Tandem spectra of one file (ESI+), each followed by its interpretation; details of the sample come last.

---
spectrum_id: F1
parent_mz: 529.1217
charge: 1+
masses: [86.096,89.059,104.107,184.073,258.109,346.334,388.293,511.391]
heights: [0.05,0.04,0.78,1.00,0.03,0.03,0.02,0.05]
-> Candidate ion formulas, none certain: C26H22N2NaO9+ (score 0.45, explains 79%). Small ions: 104.107 C5H14NO+, 86.096 C5H12N+. Elutes at 15.5 min.

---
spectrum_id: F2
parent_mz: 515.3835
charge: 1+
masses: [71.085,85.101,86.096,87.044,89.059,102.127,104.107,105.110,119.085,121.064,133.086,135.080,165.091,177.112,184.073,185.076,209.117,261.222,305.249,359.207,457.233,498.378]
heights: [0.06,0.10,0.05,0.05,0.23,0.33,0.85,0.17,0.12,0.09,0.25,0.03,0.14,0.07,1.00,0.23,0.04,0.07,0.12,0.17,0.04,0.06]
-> Small ions: 165.091 C10H13O2+, 133.086 C6H13O3+, 121.064 C8H9O+, 119.085 C9H11+, 104.107 C5H14NO+, 102.127 C6H16N+, 89.059 C4H9O2+, 85.101 C6H13+, 71.085 C5H11+. Elutes at 15.5 min.

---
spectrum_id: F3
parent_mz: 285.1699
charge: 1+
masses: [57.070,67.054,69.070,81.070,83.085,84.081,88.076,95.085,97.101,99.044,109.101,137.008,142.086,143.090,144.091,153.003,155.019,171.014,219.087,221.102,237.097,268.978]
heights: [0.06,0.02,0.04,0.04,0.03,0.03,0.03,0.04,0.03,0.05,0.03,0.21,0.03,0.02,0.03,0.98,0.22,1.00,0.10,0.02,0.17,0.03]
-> Ion formula probably C15H25O5+. A better scan would help confirm this. Much of the strong signal is not assigned to this ion. Elutes at 15.5 min.

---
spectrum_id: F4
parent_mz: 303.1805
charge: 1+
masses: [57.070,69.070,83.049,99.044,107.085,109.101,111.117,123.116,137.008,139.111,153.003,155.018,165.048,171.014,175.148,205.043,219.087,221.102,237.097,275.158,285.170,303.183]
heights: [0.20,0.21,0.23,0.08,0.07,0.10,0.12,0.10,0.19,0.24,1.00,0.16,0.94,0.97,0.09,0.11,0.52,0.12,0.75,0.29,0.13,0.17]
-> Losses from the precursor: H2O to 285.170. Small ions: 139.111 C9H15O+, 123.116 C9H15+, 111.117 C8H15+, 109.101 C8H13+, 107.085 C8H11+, 99.044 C5H7O2+, 83.049 C5H7O+, 69.070 C5H9+, 57.070 C4H9+. Elutes at 15.5 min.

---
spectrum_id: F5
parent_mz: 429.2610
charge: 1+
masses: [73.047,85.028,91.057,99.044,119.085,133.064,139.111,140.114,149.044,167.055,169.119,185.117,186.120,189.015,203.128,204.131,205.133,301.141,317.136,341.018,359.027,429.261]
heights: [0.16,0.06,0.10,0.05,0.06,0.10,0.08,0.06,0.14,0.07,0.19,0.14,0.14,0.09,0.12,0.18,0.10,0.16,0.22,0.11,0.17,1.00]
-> Small ions: 149.044 C5H9O5+, 139.111 C9H15O+, 119.085 C9H11+, 99.044 C5H7O2+, 85.028 C4H5O2+. Elutes at 15.5 min.

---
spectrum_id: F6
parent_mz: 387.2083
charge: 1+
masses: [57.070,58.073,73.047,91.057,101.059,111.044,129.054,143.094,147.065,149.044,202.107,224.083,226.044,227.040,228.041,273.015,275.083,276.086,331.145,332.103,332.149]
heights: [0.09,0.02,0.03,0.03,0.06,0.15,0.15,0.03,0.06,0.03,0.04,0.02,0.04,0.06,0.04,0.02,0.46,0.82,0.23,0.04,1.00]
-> Losses from the precursor: C4H8 to 331.145. Small ions: 147.065 C6H11O4+, 129.054 C6H9O3+, 111.044 C6H7O2+, 101.059 C5H9O2+, 57.070 C4H9+. Elutes at 15.5 min.

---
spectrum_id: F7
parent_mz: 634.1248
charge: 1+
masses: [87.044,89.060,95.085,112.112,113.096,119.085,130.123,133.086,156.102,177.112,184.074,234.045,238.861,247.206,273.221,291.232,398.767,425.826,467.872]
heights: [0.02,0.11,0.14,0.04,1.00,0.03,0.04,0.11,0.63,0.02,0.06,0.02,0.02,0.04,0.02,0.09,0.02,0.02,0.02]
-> Small ions: 156.102 C8H14NO2+, 133.086 C6H13O3+, 113.096 C7H13O+, 95.085 C7H11+, 89.060 C4H9O2+. Elutes at 15.5 min.

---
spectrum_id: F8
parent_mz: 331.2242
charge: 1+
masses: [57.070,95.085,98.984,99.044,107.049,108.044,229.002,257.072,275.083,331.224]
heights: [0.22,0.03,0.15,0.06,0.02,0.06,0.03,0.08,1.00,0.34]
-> Ion formula C19H32NaO3+; adduct and structure open. This ion alone may not settle the call. Much of the strong signal is not assigned to this ion. Elutes at 15.5 min.

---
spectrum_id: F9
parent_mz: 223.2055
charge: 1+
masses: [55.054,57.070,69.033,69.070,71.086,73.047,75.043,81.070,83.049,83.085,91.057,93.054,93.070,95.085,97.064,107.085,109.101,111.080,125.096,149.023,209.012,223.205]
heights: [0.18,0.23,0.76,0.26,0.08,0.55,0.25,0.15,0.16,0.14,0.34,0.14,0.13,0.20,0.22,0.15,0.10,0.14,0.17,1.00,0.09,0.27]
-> Likely formula C15H26O ([M+H]+, ion C15H27O+). Elutes at 15.6 min.
Peak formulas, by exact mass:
- 55.054 C4H7+
- 57.070 C4H9+
- 69.033 C4H5O+
- 69.070 C5H9+
- 71.086 C5H11+
- 81.070 C6H9+
- 83.049 C5H7O+
- 83.085 C6H11+
- 93.070 C7H9+
- 95.085 C7H11+
- 97.064 C6H9O+
- 107.085 C8H11+
- 109.101 C8H13+
- 111.080 C7H11O+
- 125.096 C8H13O+
- 223.205 precursor

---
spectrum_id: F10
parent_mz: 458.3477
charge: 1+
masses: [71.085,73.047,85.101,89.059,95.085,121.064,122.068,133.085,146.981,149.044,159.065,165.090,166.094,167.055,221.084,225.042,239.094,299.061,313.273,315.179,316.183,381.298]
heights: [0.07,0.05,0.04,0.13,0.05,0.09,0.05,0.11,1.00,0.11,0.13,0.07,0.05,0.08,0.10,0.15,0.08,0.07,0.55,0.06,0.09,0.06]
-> Ion formula C25H48NO6+; adduct and structure open. A better scan would help confirm this. Elutes at 15.6 min.

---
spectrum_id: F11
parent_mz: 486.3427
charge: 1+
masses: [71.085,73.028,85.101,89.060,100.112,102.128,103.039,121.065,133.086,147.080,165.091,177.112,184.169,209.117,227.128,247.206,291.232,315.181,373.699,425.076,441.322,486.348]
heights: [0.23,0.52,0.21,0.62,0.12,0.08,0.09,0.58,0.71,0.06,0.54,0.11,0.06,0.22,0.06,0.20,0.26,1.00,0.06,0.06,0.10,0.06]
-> Likely formula C26H44O7 ([M+NH4]+, ion C26H48NO7+). Elutes at 15.6 min.
Ranked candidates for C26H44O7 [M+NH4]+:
- CCCCCCCCCc1ccc(OCCOCCOCCOCCOCCC(=O)O)cc1 (0.13)
- something else (0.87)
Peak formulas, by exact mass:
- 71.085 C5H11+
- 73.028 C3H5O2+
- 85.101 C6H13+
- 103.039 C4H7O3+
- 121.065 C8H9O+
- 147.080 C10H11O+
- 165.091 C10H13O2+
- 184.169 C11H22NO+
- 209.117 C12H17O3+
- 227.128 C12H19O4+
- 247.206 C17H27O+

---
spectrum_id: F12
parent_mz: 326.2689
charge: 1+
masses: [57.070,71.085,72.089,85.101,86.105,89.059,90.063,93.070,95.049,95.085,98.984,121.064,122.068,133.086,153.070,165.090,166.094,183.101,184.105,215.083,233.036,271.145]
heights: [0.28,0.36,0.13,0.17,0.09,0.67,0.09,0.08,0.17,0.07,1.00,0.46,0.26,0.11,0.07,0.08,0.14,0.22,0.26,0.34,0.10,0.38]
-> Ion formula C19H36NO3+; adduct and structure open. A better scan would help confirm this. Much of the strong signal is not assigned to this ion. Elutes at 15.6 min.

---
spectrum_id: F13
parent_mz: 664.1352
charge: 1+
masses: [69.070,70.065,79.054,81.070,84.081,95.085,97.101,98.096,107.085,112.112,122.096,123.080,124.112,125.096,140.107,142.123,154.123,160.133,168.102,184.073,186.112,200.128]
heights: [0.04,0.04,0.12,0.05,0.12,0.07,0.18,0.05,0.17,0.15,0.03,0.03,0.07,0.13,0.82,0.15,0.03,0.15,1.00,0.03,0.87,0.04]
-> Candidate ion formulas, none certain: C25H30NO20+ (score 0.87, explains 100%). Under C25H30NO20+: fragment formulas: 186.112 C9H16NO3+, 168.102 C9H14NO2+, 160.133 C8H18NO2+, 142.123 C8H16NO+, 140.107 C8H14NO+, 125.096 C8H13O+, 124.112 C8H14N+, 112.112 C7H14N+, 107.085 C8H11+, 98.096 C6H12N+, 97.101 C7H13+, 95.085 C7H11+, 84.081 C5H10N+, 81.070 C6H9+, 79.054 C6H7+, 69.070 C5H9+. Elutes at 15.6 min.

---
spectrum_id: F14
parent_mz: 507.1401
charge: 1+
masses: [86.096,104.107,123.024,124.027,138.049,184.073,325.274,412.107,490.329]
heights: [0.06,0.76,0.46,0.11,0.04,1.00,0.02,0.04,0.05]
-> Small ions: 104.107 C5H14NO+, 86.096 C5H12N+. Elutes at 15.6 min.

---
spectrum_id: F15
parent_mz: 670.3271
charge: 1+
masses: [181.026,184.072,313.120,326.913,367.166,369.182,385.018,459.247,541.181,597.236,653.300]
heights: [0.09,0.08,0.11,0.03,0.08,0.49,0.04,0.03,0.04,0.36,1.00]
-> Likely formula C33H50O9P2 ([M+NH4]+, ion C33H54NO9P2+). Elutes at 15.6 min.
Peak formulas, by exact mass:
- 181.026 C5H10O5P+
- 184.072 C5H15NO4P+
- 313.120 C15H22O5P+
- 367.166 C19H28O5P+
- 369.182 C19H30O5P+
- 597.236 C29H43O9P2+
- 653.300 C33H51O9P2+

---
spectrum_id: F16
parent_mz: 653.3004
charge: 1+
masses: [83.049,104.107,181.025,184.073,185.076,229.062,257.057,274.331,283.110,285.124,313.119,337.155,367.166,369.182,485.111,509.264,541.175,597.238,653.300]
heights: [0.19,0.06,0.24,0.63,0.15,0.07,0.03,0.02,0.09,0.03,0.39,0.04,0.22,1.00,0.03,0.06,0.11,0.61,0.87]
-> Losses from the precursor: C4H8 to 597.238. Small ions: 104.107 C5H14NO+, 83.049 C5H7O+. Elutes at 15.6 min.

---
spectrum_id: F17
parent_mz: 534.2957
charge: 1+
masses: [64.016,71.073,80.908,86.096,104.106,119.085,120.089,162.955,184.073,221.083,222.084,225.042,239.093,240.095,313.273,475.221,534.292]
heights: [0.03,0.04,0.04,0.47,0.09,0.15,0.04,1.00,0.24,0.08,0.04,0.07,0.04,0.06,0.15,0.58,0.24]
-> Likely formula C24H50NO7P ([M+K]+, ion C24H50KNO7P+). Class: Glycerophospholipids. Elutes at 15.6 min.
Peak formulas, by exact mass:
- 86.096 C5H12N+
- 104.106 C5H14NO+
- 119.085 C9H11+
- 162.955 C2H5KO4P+
- 313.273 C19H37O3+
- 475.221 C21H41KO7P+
- 534.292 precursor

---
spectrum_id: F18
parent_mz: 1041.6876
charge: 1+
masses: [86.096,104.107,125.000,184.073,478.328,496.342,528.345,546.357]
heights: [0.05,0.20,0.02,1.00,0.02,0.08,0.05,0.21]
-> Small ions: 104.107 C5H14NO+, 86.096 C5H12N+. Elutes at 15.6 min.

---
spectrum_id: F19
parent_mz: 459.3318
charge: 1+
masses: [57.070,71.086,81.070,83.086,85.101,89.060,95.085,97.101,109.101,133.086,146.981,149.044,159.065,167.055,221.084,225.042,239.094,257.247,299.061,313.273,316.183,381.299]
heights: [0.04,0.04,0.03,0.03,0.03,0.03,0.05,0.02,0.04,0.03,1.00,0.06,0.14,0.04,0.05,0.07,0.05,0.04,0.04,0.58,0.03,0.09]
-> Ion formula probably C25H47O7+. This ion alone may not settle the call. Much of the strong signal is not assigned to this ion. Elutes at 15.6 min.

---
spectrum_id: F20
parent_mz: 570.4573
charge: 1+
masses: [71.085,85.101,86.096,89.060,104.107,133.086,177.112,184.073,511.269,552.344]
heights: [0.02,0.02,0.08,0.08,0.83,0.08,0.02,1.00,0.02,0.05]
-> Small ions: 133.086 C6H13O3+, 104.107 C5H14NO+, 89.060 C4H9O2+, 86.096 C5H12N+. Elutes at 15.7 min.

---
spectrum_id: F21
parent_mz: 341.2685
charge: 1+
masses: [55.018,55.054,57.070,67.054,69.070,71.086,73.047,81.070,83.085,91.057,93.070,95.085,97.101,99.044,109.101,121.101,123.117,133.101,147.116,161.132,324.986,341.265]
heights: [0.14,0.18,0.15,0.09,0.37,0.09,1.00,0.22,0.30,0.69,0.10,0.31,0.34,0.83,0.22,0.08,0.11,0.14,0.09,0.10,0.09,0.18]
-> Likely formula C20H36O4 ([M+H]+, ion C20H37O4+). Elutes at 15.7 min.
Peak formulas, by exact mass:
- 55.018 C3H3O+
- 55.054 C4H7+
- 57.070 C4H9+
- 67.054 C5H7+
- 69.070 C5H9+
- 71.086 C5H11+
- 81.070 C6H9+
- 83.085 C6H11+
- 93.070 C7H9+
- 95.085 C7H11+
- 97.101 C7H13+
- 99.044 C5H7O2+
- 109.101 C8H13+
- 121.101 C9H13+
- 123.117 C9H15+
- 133.101 C10H13+
- 147.116 C11H15+
- 161.132 C12H17+
- 341.265 precursor

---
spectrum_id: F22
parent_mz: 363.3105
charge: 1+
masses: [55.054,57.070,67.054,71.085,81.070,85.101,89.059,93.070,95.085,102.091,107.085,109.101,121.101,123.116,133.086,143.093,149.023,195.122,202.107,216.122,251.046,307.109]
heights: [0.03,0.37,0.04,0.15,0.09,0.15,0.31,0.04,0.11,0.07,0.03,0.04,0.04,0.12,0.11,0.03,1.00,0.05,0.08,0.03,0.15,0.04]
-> Ion formula C20H43O5+; adduct and structure open. Class: Organooxygen compounds. Elutes at 15.7 min.
Peak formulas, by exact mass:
- 57.070 C4H9+
- 67.054 C5H7+
- 71.085 C5H11+
- 81.070 C6H9+
- 85.101 C6H13+
- 93.070 C7H9+
- 95.085 C7H11+
- 109.101 C8H13+
- 123.116 C9H15+
- 195.122 C8H19O5+

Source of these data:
Species: Homo sapiens
Mass spectrometer: Orbitrap Eclipse
This injection: material: plasma (NIST SRM 1950 reference material)
Title: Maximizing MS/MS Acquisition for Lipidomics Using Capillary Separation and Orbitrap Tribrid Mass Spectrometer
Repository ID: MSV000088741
